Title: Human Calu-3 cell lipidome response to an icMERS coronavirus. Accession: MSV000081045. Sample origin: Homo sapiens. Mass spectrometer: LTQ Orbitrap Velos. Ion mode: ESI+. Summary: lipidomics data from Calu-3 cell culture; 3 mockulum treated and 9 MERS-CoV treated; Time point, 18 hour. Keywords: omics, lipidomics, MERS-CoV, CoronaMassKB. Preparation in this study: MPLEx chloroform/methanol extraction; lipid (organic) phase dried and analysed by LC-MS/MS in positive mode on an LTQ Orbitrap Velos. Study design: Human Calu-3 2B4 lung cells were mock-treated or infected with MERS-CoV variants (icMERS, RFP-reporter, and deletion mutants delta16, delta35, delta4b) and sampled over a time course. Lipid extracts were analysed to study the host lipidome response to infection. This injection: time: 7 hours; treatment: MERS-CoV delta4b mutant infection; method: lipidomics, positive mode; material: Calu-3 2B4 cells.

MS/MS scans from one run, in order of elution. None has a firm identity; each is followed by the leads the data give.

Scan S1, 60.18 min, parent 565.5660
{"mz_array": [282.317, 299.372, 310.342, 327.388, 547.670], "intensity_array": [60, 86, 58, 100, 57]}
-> The ion is C36H73N2O2+. This scan alone may not settle the call. Some main peaks are unassigned, so the spectrum may be mixed.

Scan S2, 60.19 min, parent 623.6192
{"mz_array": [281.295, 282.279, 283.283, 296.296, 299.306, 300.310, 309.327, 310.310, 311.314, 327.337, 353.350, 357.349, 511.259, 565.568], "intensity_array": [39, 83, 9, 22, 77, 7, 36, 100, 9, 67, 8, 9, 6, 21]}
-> Tentative composition C38H79N4O2+. This scan alone may not settle the call.
Assigned peaks: 281.295 C18H37N2+; 282.279 C18H36NO+; 296.296 C19H38NO+; 299.306 C18H39N2O+; 309.327 C20H41N2+; 310.310 C20H40NO+; 327.337 C20H43N2O+; 357.349 C21H45N2O2+; 565.568 C36H73N2O2+ loss of C2H6N2
Structure candidates for C38H78N4O2 [M+H]+, most likely first: CCCCCCCCCCCCCCCC(=O)NCCNCCNCCNC(=O)CCCCCCCCCCCCCCC (27%); something else (73%)

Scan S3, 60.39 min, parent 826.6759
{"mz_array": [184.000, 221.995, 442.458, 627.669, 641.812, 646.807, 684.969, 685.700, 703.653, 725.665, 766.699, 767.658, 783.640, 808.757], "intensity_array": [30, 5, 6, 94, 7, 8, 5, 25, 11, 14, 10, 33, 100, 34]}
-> Tentative composition C48H92NO9+. This scan alone may not settle the call.

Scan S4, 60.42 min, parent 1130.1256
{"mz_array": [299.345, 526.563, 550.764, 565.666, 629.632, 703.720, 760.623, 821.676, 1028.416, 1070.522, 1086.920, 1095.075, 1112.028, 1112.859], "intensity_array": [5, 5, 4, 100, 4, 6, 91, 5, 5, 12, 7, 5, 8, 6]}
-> Tentative composition C72H145N4O4+. Another ion of the same compound would help confirm this. Some main peaks are unassigned, so the spectrum may be mixed.

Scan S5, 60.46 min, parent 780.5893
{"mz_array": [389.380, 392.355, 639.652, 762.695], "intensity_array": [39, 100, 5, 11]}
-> Tentative composition C45H83NO7P+. This scan alone may not settle the call.

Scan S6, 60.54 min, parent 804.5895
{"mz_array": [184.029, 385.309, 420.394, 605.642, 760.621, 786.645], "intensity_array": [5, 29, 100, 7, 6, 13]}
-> The ion is C47H83NO7P+. This scan alone may not settle the call.

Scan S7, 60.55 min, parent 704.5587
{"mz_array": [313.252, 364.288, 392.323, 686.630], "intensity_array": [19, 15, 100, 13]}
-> The ion is C39H79NO7P+. This scan alone may not settle the call.

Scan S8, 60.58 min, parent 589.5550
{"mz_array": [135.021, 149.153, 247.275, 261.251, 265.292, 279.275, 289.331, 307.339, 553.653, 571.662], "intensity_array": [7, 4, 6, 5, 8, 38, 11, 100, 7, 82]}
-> The ion is C39H73O3+. This scan alone may not settle the call.

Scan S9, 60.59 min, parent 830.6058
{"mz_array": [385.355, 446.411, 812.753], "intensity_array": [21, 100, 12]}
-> The ion is C49H85NO7P+. This scan alone may not settle the call.

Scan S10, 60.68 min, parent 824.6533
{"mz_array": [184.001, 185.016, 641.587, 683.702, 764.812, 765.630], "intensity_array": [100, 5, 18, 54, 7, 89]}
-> Tentative composition C48H91NO7P+. This scan alone may not settle the call.

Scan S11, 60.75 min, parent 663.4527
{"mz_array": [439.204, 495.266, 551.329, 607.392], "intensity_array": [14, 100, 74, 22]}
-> Likely Tris(2,4-di-tert-butylphenyl)phosphate, CC(C)(C)c1ccc(OP(=O)(Oc2ccc(C(C)(C)C)cc2C(C)(C)C)Oc2ccc(C(C)(C)C)cc2C(C)(C)C)c(C(C)(C)C)c1 or a close isomer (C42H63O4P, [M+H]+). Likely class: Organic phosphoric acids and derivatives.
Assigned peaks: 439.204 C26H32O4P+; 495.266 C30H40O4P+; 551.329 C34H48O4P+; 607.392 C38H56O4P+ loss of C4H8
Structure candidates for C42H63O4P [M+H]+, most likely first: Tris(2,4-di-tert-butylphenyl)phosphate, CC(C)(C)c1ccc(OP(=O)(Oc2ccc(C(C)(C)C)cc2C(C)(C)C)Oc2ccc(C(C)(C)C)cc2C(C)(C)C)c(C(C)(C)C)c1 (40%); tris(3,5-ditert-butylphenyl) phosphate, CC(C)(C)c1cc(OP(=O)(Oc2cc(C(C)(C)C)cc(C(C)(C)C)c2)Oc2cc(C(C)(C)C)cc(C(C)(C)C)c2)cc(C(C)(C)C)c1 (4%); something else (56%)

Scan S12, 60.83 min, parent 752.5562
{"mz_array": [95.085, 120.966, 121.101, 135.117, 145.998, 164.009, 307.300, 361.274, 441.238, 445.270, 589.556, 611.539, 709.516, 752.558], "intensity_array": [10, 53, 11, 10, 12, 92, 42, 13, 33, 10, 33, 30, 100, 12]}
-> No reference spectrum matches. No confident formula. Neutral losses: C2H8NO4P to 611.539. Fragments with one fitting formula: 135.117 C10H15+, 121.101 C9H13+, 95.085 C7H11+.

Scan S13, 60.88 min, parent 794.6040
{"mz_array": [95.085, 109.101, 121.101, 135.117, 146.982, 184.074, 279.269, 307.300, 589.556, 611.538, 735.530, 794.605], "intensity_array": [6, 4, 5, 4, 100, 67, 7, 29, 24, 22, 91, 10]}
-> A weak lead: PC O-36:2, C44H86NO7P, [M+Na]+.
Assigned peaks: 95.085 C7H11+; 109.101 C8H13+; 121.101 C9H13+; 135.117 C10H15+; 146.982 C2H5NaO4P+; 279.269 C19H35O+; 307.300 C21H39O+; 735.530 C41H77NaO7P+ loss of C3H9N; 794.605 C44H86NNaO7P+ precursor

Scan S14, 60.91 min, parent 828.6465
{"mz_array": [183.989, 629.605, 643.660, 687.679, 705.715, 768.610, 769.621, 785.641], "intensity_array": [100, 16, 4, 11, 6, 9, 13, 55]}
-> Tentative composition C47H91NO8P+. This scan alone may not settle the call.

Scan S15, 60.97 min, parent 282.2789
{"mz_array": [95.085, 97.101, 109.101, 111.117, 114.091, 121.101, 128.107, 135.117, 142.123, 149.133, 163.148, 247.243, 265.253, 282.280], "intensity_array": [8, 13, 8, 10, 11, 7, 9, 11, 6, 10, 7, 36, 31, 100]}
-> A weak lead: FA 18:1 amide, C18H35NO, [M+H]+.
Assigned peaks: 95.085 C7H11+; 97.101 C7H13+; 109.101 C8H13+; 111.117 C8H15+; 114.091 C6H12NO+; 121.101 C9H13+; 128.107 C7H14NO+; 135.117 C10H15+; 142.123 C8H16NO+; 149.133 C11H17+; 247.243 C18H31+ loss of H2O + NH3; 265.253 C18H33O+ loss of NH3; 282.280 C18H36NO+ precursor

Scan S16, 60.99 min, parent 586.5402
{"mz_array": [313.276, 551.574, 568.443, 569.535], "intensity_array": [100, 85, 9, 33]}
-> The ion is C35H72NO5+.

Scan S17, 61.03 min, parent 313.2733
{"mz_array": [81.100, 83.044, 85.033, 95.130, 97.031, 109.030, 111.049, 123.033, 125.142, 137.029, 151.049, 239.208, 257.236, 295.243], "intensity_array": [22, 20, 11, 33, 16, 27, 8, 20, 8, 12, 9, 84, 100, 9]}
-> Tentative composition C19H37O3+. This scan alone may not settle the call. Some main peaks are unassigned, so the spectrum may be mixed.

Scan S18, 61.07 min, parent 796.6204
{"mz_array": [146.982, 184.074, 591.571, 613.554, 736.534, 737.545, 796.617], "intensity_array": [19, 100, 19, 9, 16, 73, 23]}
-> Tentative composition C44H88NNaO7P+. Likely class: Glycerophospholipids.
Assigned peaks: 146.982 C2H5NaO4P+; 737.545 C41H79NaO7P+ loss of C3H9N; 796.617 C44H88NNaO7P+ precursor

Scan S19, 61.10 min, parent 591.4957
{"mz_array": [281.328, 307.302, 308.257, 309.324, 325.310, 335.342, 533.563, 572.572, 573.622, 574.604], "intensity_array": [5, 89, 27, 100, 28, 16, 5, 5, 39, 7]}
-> The ion is C35H68NaO5+. This scan alone may not settle the call.

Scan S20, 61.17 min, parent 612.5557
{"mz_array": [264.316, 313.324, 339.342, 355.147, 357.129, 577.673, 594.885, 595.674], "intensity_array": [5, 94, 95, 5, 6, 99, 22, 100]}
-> Tentative composition C37H74NO5+. This scan alone may not settle the call. Some main peaks are unassigned, so the spectrum may be mixed.

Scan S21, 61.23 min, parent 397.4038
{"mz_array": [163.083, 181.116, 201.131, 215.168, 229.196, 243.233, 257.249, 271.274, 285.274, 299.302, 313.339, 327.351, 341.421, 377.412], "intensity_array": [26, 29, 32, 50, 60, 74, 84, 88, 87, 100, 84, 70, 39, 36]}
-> Tentative composition C26H53O2+. Some main peaks are unassigned, so the spectrum may be mixed.

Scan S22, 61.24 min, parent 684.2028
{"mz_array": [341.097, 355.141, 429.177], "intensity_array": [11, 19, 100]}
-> Likely siloxane background ion. This scan alone may not settle the call.

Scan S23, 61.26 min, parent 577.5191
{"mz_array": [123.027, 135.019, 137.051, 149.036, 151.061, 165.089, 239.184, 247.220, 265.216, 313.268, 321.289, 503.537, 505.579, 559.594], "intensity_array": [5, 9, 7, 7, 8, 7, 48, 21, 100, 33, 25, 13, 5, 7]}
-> Tentative composition C37H69O4+.

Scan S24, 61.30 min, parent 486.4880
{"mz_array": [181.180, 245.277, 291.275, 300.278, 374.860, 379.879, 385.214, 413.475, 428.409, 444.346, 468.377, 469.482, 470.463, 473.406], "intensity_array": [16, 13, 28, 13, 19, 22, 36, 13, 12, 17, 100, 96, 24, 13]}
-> Tentative composition C30H64NO3+.

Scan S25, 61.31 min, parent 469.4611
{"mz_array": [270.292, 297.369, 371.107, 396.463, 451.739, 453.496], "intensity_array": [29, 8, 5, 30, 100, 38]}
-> Tentative composition C30H61O3+. This scan alone may not settle the call. Some main peaks are unassigned, so the spectrum may be mixed.

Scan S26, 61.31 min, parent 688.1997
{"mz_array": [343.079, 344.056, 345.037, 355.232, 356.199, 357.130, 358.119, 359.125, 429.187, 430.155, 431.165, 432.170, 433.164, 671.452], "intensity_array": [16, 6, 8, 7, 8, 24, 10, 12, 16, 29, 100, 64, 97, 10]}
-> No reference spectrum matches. Tentative formulas, best first: C34H35NNaO13+ 0.11.

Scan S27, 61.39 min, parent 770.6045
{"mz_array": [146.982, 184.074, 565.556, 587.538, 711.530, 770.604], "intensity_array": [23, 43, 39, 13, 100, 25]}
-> Tentative composition C42H86NNaO7P+. Likely class: Glycerophospholipids.
Assigned peaks: 146.982 C2H5NaO4P+; 565.556 C37H73O3+; 711.530 C39H77NaO7P+ loss of C3H9N; 770.604 C42H86NNaO7P+ precursor

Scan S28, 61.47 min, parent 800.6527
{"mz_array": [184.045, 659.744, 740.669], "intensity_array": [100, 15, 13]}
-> Tentative composition C46H91NO7P+.

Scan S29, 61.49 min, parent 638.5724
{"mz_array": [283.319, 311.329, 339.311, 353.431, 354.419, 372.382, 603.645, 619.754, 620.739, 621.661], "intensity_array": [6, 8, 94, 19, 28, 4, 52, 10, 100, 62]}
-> The ion is C39H76NO5+. This scan alone may not settle the call. Some main peaks are unassigned, so the spectrum may be mixed.
